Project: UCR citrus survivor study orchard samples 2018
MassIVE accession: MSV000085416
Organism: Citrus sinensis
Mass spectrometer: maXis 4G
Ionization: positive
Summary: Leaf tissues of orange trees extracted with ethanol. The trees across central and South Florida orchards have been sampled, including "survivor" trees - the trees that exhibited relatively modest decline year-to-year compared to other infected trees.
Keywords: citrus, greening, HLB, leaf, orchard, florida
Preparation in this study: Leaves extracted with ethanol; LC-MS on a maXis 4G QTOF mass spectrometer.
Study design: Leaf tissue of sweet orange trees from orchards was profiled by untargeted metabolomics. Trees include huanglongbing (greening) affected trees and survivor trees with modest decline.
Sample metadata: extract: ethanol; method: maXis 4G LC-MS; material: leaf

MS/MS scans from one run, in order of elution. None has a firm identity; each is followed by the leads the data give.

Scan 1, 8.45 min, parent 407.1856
{407.1859, 100.0} precursor|{351.1249, 17.5}|{339.1216, 5.0} C20H19O5+|{333.1120, 9.4} C21H17O4+|{220.0694, 16.7}|{219.0659, 91.2} C12H11O4+|{179.0335, 5.8} C9H7O4+|{177.0542, 5.8} C10H9O3+|{177.0190, 6.7} C9H5O4+|{153.0188, 6.8} C7H5O4+
Interpretation: Likely formula C25H26O5 ([M+H]+, ion C25H27O5+). This scan alone may not settle the call.
Candidates for C25H26O5 [M+H]+, with the chance of each: CC(C)=CCc1cccc(C2CC(=O)c3c(O)cc4c(c3O2)C=CC(C)(C)O4)c1O: 22%; COc1cc2c(c(O)c1C(=O)C=Cc1ccc(O)cc1)C=CC(C)(CC=C(C)C)O2: 5%; CC(C)=CCc1cc(C2CC(=O)c3c(cc4c(c3O)C=CC(C)(C)O4)O2)ccc1O: 4%; CC(C)=CCc1cc(C2CC(=O)c3c(O)cc4c(c3O2)C=CC(C)(C)O4)ccc1O: 4%; none of these: 65%

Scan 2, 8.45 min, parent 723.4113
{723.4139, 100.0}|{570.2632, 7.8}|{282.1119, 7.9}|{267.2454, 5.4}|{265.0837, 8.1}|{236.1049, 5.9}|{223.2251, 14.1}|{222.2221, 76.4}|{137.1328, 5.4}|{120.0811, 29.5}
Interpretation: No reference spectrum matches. Formula: undetermined. By mass alone: 137.1328 C10H17+, 120.0811 C8H10N+. Commonly read as 120.0811 (phenylalanine immonium), though other structures fit.

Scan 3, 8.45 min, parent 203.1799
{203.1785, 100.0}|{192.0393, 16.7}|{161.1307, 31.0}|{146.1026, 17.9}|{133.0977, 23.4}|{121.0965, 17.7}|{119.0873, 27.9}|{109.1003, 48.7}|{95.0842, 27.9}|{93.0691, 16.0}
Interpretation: Composition C15H23+; not identified further.

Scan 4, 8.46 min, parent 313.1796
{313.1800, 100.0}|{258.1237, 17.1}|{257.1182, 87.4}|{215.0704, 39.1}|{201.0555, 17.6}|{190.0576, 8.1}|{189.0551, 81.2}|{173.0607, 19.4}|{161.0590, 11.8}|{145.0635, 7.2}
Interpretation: Likely formula C20H24O3 ([M+H]+, ion C20H25O3+).

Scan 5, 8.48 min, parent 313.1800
{313.1794, 79.7} precursor|{258.1241, 13.3} C16H18O3+•|{257.1173, 85.9} C16H17O3+|{215.0718, 40.1}|{202.0574, 6.0}|{201.0560, 25.0}|{190.0548, 5.7}|{189.0542, 100.0} C11H9O3+|{173.0576, 15.7}|{161.0599, 9.1} C10H9O2+
Interpretation: Likely formula C20H24O3 ([M+H]+, ion C20H25O3+). This scan alone may not settle the call.
Candidates for C20H24O3 [M+H]+, with the chance of each: CC(C)=CCCC(C)=CCc1c(O)c2c(C)cccc2oc1=O: 4%; 7-hydroxy-2-methyl-6,8-bis(3-methylbut-2-enyl)chromen-4-one, CC(C)=CCc1cc2c(=O)cc(C)oc2c(CC=C(C)C)c1O: 3%; 7-methoxy-3,6-bis(3-methylbut-2-enyl)chromen-2-one, COc1cc2oc(=O)c(CC=C(C)C)cc2cc1CC=C(C)C (in silico): 3%; none of these: 90%

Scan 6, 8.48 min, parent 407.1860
{407.1868, 100.0} precursor|{351.1203, 6.1}|{220.0718, 7.5} C12H12O4+•|{219.0647, 70.3} C12H11O4+|{213.0540, 4.5} C13H9O3+|{179.0353, 7.9}|{177.0581, 7.6}|{177.0191, 8.9}|{173.0608, 7.3}|{123.0804, 4.9} C8H11O+
Interpretation: Likely formula C25H26O5 ([M+H]+, ion C25H27O5+). This scan alone may not settle the call.
Candidates for C25H26O5 [M+H]+, with the chance of each: CC(C)=CCc1cccc(C2CC(=O)c3c(O)cc4c(c3O2)C=CC(C)(C)O4)c1O: 22%; COc1cc2c(c(O)c1C(=O)C=Cc1ccc(O)cc1)C=CC(C)(CC=C(C)C)O2: 5%; CC(C)=CCc1cc(C2CC(=O)c3c(cc4c(c3O)C=CC(C)(C)O4)O2)ccc1O: 4%; CC(C)=CCc1cc(C2CC(=O)c3c(O)cc4c(c3O2)C=CC(C)(C)O4)ccc1O: 4%; none of these: 65%

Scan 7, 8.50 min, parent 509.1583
{507.3442, 13.9}|{507.1809, 69.7}|{506.3105, 16.4}|{299.0897, 43.7} C12H20KO6+|{282.0785, 43.7}|{281.0779, 100.0} C12H18KO5+|{265.0894, 20.3}|{252.0713, 14.6}|{251.0675, 91.6} C11H16KO4+|{229.0933, 12.7}
Interpretation: Best ion formula, uncertain: C26H30KO8+. This scan alone may not settle the call.

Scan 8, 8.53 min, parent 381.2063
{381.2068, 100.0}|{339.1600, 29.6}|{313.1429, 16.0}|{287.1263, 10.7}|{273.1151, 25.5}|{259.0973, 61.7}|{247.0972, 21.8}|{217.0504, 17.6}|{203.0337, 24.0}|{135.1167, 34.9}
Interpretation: Likely formula C24H28O4 ([M+H]+, ion C24H29O4+).

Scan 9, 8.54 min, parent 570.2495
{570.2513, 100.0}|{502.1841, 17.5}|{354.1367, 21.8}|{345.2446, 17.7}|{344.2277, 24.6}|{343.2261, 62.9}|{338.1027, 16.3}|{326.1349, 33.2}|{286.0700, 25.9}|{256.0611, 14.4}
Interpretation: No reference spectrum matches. Formula: undetermined.

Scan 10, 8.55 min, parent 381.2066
{381.2064, 100.0} precursor|{339.1589, 29.7} C21H23O4+|{313.1440, 11.2} C19H21O4+|{287.1285, 10.9} C17H19O4+|{273.1130, 21.2}|{259.0970, 50.9} C15H15O4+|{247.0972, 17.9} C14H15O4+|{217.0498, 13.2} C12H9O4+|{203.0342, 20.5} C11H7O4+|{135.1169, 31.6} C10H15+
Interpretation: Likely formula C24H28O4 ([M+H]+, ion C24H29O4+).
Candidates for C24H28O4 [M+H]+, with the chance of each: Kinocoumarin, C=CC(C)(C)C1=Cc2c(c(C(C)(C)C=C)c3oc(=O)ccc3c2O)OC1(C)C: 9%; Clausarin, C=CC(C)(C)c1cc2c(O)c3c(c(C(C)(C)C=C)c2oc1=O)OC(C)(C)C=C3: 6%; none of these: 85%

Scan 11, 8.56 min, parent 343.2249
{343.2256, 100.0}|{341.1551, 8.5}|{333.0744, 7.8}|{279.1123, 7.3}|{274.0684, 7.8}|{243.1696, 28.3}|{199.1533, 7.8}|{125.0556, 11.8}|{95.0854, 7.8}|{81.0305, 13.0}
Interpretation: Best ion formula, uncertain: C20H32NaO3+. This scan alone may not settle the call.

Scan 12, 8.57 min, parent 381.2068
{381.2057, 100.0} precursor|{339.1597, 42.8} C21H23O4+|{313.1440, 25.2} C19H21O4+|{273.1139, 20.7}|{259.0974, 58.9}|{257.0813, 10.0} C15H13O4+|{247.0967, 15.8} C14H15O4+|{203.0345, 25.5} C11H7O4+|{135.1173, 32.5} C10H15+|{107.0858, 10.5} C8H11+
Interpretation: Likely formula C24H28O4 ([M+H]+, ion C24H29O4+).
Candidates for C24H28O4 [M+H]+, with the chance of each: Kinocoumarin, C=CC(C)(C)C1=Cc2c(c(C(C)(C)C=C)c3oc(=O)ccc3c2O)OC1(C)C: 9%; Clausarin, C=CC(C)(C)c1cc2c(O)c3c(c(C(C)(C)C=C)c2oc1=O)OC(C)(C)C=C3: 6%; none of these: 85%

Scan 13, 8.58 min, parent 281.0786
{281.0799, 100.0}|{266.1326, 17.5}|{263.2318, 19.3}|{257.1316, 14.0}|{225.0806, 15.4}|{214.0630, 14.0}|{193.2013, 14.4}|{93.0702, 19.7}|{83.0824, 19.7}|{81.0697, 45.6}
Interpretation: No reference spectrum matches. Formula: undetermined. By mass alone: 93.0702 C7H9+, 81.0697 C6H9+.

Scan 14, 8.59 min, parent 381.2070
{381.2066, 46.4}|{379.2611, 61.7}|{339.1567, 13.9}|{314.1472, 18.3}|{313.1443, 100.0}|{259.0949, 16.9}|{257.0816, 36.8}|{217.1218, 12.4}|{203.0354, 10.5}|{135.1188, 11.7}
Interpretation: Likely formula C24H28O4 ([M+H]+, ion C24H29O4+).

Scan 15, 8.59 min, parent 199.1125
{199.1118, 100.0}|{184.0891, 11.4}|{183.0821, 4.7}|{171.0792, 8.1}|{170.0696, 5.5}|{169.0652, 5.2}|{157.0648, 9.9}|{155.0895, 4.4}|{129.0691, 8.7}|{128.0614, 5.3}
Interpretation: Best ion formula, uncertain: C14H15O+. This scan alone may not settle the call.
